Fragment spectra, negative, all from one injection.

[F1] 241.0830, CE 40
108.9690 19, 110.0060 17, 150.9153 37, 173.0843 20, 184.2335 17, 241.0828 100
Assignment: Best ion formula, uncertain: C10H13N2O5-. Retention time: 2.2 min.

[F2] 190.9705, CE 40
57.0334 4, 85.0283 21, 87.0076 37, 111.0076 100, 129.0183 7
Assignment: No confident match or formula. The spectrum may be mixed. Retention time: 2.2 min.

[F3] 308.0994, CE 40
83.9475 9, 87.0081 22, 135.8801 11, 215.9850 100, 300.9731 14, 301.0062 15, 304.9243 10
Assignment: Best ion formula, uncertain: C11H18NO9-. A better scan would help confirm this. Much of the strong signal is not assigned to this ion. Retention time: 2.2 min.

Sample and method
Organism: Triticum aestivum
Instrument: Thermo Q Exactive HF-X Orbitrap
Method: negative polarity, C18
Material: grain
Extract: 80% methanol
Strain: Zhengmai 7698
Sample: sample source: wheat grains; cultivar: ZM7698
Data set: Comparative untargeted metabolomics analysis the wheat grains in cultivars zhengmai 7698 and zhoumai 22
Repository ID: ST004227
